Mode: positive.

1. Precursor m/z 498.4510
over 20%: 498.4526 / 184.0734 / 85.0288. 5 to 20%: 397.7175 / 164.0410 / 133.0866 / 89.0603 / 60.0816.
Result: Fragments with one fitting formula: 133.0866 C6H13O3+, 89.0603 C4H9O2+, 85.0288 C4H5O2+. Elutes at 1345 s.

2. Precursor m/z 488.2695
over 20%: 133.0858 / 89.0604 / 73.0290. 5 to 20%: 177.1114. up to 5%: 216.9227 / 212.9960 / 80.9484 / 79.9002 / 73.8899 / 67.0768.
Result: Fragments with one fitting formula: 89.0604 C4H9O2+, 73.0290 C3H5O2+. Elutes at 1345 s.

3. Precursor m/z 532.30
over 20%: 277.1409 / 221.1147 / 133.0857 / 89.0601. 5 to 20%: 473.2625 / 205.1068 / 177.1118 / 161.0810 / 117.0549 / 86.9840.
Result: Fragments with one fitting formula: 117.0549 C5H9O3+, 89.0601 C4H9O2+. Elutes at 1345 s.

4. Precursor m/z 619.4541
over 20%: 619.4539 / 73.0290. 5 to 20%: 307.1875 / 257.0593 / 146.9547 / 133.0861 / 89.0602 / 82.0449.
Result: Fragments with one fitting formula: 133.0861 C6H13O3+, 89.0602 C4H9O2+, 73.0290 C3H5O2+. Elutes at 1345 s.

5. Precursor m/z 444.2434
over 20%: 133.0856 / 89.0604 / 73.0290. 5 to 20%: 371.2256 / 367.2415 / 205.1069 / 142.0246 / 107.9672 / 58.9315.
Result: Fragments with one fitting formula: 89.0604 C4H9O2+, 73.0290 C3H5O2+. Elutes at 1346 s.

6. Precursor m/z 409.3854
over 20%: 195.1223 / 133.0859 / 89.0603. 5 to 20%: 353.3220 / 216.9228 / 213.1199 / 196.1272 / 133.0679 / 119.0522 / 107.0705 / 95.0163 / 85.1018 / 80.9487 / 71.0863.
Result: Fragments with one fitting formula: 133.0859 C6H13O3+, 107.0705 C4H11O3+, 89.0603 C4H9O2+, 85.1018 C6H13+, 71.0863 C5H11+. Elutes at 1350 s.

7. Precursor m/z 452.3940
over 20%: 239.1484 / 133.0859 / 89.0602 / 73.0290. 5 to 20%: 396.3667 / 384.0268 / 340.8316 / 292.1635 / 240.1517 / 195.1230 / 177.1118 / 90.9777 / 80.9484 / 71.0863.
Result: Fragments with one fitting formula: 133.0859 C6H13O3+, 89.0602 C4H9O2+, 73.0290 C3H5O2+. Elutes at 1351 s.

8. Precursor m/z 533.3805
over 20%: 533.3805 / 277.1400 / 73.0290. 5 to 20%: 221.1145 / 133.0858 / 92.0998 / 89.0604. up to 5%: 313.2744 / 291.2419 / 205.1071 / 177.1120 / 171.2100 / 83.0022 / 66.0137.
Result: Fragments with one fitting formula: 133.0858 C6H13O3+, 89.0604 C4H9O2+, 73.0290 C3H5O2+. Elutes at 1355 s.

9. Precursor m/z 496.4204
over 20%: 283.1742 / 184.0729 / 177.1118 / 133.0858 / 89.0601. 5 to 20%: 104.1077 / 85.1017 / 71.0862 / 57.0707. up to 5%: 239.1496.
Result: Fragments with one fitting formula: 104.1077 C5H14NO+, 89.0601 C4H9O2+, 85.1017 C6H13+, 71.0862 C5H11+. Elutes at 1358 s.

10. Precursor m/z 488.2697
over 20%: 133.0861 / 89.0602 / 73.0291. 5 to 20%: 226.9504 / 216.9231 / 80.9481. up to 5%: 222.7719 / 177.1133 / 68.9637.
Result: Fragments with one fitting formula: 133.0861 C6H13O3+, 89.0602 C4H9O2+, 73.0291 C3H5O2+. Elutes at 1358 s.

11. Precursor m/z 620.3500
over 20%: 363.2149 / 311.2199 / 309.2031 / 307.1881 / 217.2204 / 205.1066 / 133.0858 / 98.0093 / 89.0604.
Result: Fragments with one fitting formula: 133.0858 C6H13O3+, 89.0604 C4H9O2+. Elutes at 1361 s.

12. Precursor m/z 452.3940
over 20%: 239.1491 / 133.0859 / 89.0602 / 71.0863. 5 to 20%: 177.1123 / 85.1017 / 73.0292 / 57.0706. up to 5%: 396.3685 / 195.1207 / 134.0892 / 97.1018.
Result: Fragments with one fitting formula: 133.0859 C6H13O3+, 89.0602 C4H9O2+, 85.1017 C6H13+. Elutes at 1362 s.

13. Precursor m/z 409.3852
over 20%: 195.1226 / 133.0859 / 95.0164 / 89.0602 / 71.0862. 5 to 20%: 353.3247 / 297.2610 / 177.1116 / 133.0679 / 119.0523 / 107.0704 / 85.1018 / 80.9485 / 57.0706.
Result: Fragments with one fitting formula: 133.0859 C6H13O3+, 107.0704 C4H11O3+, 89.0602 C4H9O2+, 85.1018 C6H13+, 71.0862 C5H11+. Elutes at 1365 s.

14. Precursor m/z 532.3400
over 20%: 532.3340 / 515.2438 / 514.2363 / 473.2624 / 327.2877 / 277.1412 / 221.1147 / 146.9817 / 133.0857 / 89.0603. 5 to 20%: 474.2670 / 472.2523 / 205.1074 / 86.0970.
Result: Fragments with one fitting formula: 89.0603 C4H9O2+, 86.0970 C5H12N+. Elutes at 1367 s.

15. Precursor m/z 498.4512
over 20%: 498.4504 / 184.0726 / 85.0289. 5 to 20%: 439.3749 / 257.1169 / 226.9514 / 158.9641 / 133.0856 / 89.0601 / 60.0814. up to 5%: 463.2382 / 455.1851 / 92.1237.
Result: Fragments with one fitting formula: 89.0601 C4H9O2+, 85.0289 C4H5O2+, 60.0814 C3H10N+. Elutes at 1371 s.

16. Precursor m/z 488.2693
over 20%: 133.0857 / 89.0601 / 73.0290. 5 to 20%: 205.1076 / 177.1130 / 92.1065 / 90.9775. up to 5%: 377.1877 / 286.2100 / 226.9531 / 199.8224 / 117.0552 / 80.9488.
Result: Fragments with one fitting formula: 89.0601 C4H9O2+, 73.0290 C3H5O2+. Elutes at 1371 s.

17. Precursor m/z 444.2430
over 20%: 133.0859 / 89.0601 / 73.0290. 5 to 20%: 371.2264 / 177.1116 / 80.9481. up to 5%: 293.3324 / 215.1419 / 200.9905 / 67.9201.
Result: Fragments with one fitting formula: 133.0859 C6H13O3+, 89.0601 C4H9O2+, 73.0290 C3H5O2+. Elutes at 1371 s.

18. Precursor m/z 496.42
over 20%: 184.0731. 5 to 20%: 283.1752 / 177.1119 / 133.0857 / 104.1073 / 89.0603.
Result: Fragments with one fitting formula: 104.1073 C5H14NO+, 89.0603 C4H9O2+. Elutes at 1372 s.

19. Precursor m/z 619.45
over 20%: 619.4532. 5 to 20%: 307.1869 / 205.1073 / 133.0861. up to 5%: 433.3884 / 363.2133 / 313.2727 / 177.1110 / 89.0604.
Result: Fragments with one fitting formula: 133.0861 C6H13O3+, 89.0604 C4H9O2+. Elutes at 1373 s.

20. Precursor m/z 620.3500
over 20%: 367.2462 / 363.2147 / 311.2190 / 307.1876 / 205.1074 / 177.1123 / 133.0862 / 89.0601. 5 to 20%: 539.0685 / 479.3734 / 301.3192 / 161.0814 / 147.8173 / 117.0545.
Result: Fragments with one fitting formula: 161.0814 C7H13O4+, 133.0862 C6H13O3+, 117.0545 C5H9O3+, 89.0601 C4H9O2+. Elutes at 1373 s.

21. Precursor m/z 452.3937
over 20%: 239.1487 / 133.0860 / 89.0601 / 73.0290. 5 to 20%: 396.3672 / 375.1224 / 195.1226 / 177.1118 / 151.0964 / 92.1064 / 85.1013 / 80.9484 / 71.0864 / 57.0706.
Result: Fragments with one fitting formula: 133.0860 C6H13O3+, 89.0601 C4H9O2+, 85.1013 C6H13+, 73.0290 C3H5O2+, 57.0706 C4H9+. Elutes at 1374 s.

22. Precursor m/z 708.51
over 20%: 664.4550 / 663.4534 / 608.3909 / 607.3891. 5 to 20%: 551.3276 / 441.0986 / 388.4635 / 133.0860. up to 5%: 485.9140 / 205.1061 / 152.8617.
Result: Fragments with one fitting formula: 133.0860 C6H13O3+. Elutes at 1374 s.

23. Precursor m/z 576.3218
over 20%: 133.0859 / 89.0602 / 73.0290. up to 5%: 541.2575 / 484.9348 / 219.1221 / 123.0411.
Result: Fragments with one fitting formula: 133.0859 C6H13O3+, 89.0602 C4H9O2+, 73.0290 C3H5O2+. Elutes at 1375 s.

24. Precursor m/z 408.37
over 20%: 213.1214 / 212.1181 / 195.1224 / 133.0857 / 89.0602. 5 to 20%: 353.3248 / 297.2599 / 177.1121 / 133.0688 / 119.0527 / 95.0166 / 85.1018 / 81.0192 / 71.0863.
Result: Fragments with one fitting formula: 89.0602 C4H9O2+, 85.1018 C6H13+. Elutes at 1376 s.

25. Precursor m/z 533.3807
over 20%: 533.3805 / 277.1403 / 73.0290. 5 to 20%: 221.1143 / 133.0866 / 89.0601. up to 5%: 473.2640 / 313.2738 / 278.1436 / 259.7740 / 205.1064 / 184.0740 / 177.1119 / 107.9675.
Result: Fragments with one fitting formula: 133.0866 C6H13O3+, 89.0601 C4H9O2+, 73.0290 C3H5O2+. Elutes at 1377 s.

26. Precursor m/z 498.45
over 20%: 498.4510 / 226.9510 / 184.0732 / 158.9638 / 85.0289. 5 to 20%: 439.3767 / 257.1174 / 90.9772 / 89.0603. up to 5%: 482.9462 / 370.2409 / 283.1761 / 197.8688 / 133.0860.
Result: Fragments with one fitting formula: 133.0860 C6H13O3+, 89.0603 C4H9O2+, 85.0289 C4H5O2+. Elutes at 1382 s.

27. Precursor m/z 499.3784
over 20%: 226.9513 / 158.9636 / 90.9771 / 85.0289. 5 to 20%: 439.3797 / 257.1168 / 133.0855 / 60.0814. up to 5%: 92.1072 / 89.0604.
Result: Fragments with one fitting formula: 85.0289 C4H5O2+, 60.0814 C3H10N+. Elutes at 1385 s.

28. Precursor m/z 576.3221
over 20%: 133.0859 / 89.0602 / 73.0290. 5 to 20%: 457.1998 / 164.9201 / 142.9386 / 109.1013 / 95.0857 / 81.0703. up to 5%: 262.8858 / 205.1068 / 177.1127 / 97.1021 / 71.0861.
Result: Fragments with one fitting formula: 133.0859 C6H13O3+, 109.1013 C8H13+, 95.0857 C7H11+, 89.0602 C4H9O2+, 81.0703 C6H9+, 73.0290 C3H5O2+. Elutes at 1386 s.

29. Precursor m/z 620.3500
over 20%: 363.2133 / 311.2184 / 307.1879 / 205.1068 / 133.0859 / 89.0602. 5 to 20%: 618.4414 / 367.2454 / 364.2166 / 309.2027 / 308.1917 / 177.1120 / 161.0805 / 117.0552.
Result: Fragments with one fitting formula: 133.0859 C6H13O3+, 117.0552 C5H9O3+, 89.0602 C4H9O2+. Elutes at 1387 s.

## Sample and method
Species: Theonella swinhoei
Acquired on: Q Exactive
Preparation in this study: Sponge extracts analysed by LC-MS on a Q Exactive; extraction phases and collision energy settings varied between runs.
Sample: material: sponge tissue
Project: Theonella swinhoei (white chemotype)
